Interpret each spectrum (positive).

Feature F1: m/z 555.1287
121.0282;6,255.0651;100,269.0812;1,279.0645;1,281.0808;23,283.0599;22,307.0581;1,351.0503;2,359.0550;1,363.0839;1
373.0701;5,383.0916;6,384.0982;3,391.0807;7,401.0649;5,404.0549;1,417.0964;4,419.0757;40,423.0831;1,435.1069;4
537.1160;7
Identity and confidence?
Ion C31H23O10+, likely [M+H]+ of C31H22O10; structure open. Estimated probability 0.73. tR 11.9 min.
Peak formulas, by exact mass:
m/z 537.1160 C31H21O9+ loss of H2O
m/z 419.0757 C23H15O8+
m/z 417.0964 C24H17O7+
m/z 401.0649 C23H13O7+
m/z 391.0807 C22H15O7+
m/z 373.0701 C22H13O6+
m/z 283.0599 C16H11O5+
m/z 281.0808 C17H13O4+
m/z 255.0651 C15H11O4+
m/z 121.0282 C7H5O2+

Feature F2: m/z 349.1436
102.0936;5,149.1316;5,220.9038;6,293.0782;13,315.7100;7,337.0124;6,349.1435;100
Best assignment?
Best ion formula, uncertain: C22H21O4+. This scan alone may not settle the call. tR 11.9 min.

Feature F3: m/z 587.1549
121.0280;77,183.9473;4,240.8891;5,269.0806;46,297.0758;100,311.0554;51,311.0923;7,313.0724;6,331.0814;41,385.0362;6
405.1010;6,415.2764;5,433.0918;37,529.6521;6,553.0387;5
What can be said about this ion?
Best ion formula, uncertain: C32H27O11+. This ion alone may not settle the call. Estimated probability 0.75. tR 11.9 min.
Peak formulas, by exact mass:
m/z 433.0918 C24H17O8+
m/z 297.0758 C17H13O5+
m/z 269.0806 C16H13O4+
m/z 121.0280 C7H5O2+

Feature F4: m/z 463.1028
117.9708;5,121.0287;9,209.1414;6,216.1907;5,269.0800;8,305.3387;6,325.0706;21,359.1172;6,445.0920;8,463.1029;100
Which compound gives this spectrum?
Best ion formula, uncertain: C25H19O9+. Estimated probability 0.61. tR 11.9 min.
Peak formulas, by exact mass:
m/z 463.1029 C25H19O9+ precursor
m/z 325.0706 C18H13O6+
m/z 269.0800 C16H13O4+
m/z 121.0287 C7H5O2+

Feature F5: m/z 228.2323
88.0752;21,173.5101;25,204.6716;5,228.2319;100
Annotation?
Ion formula C14H30NO+; adduct and structure open. This scan alone may not settle the call. tR 11.7 min.

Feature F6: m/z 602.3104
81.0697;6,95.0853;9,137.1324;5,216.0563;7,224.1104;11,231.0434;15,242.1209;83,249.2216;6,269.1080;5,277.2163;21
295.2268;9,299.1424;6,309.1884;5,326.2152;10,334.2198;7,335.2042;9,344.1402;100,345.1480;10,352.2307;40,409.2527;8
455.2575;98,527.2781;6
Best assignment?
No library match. No formula scored well. Small ions: 137.1324 C10H17+, 95.0853 C7H11+, 81.0697 C6H9+. tR 11.8 min.

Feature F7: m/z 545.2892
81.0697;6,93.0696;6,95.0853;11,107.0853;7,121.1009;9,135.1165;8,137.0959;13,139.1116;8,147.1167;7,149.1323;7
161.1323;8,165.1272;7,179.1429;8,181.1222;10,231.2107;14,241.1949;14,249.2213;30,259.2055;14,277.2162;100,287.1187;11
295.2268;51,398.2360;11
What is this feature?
Best ion formula, uncertain: C26H45N2O8S+. Estimated probability 0.56. tR 11.9 min.
Peak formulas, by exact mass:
m/z 295.2268 C18H31O3+
m/z 287.1187 C13H21NO4S+•
m/z 277.2162 C18H29O2+
m/z 259.2055 C18H27O+
m/z 249.2213 C17H29O+
m/z 241.1949 C18H25+
m/z 231.2107 C17H27+
m/z 181.1222 C11H17O2+
m/z 179.1429 C12H19O+
m/z 165.1272 C11H17O+
m/z 161.1323 C12H17+
m/z 149.1323 C11H17+
m/z 147.1167 C11H15+
m/z 139.1116 C9H15O+
m/z 137.0959 C9H13O+
m/z 135.1165 C10H15+
m/z 121.1009 C9H13+
m/z 107.0853 C8H11+
m/z 95.0853 C7H11+
m/z 93.0696 C7H9+
m/z 81.0697 C6H9+

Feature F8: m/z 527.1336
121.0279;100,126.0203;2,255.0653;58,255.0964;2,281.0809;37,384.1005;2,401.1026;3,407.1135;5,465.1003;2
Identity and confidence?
Best ion formula, uncertain: C30H23O9+. Estimated probability 0.74. tR 11.8 min.
Peak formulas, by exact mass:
m/z 281.0809 C17H13O4+
m/z 255.0653 C15H11O4+
m/z 121.0279 C7H5O2+

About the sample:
Sample origin: Sorghum bicolor
Mass spectrometer: Orbitrap Fusion
Study design: Sorghum root metabolomics in response to colonization by arbuscular mycorrhizal fungi. Two sorghum accessions were inoculated with different mycorrhizal species or a mixture, and compared with non-inoculated roots.
Strain: accession PI56
Material: root
Method: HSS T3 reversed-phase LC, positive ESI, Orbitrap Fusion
Study: Sorghum Root Metabolomics
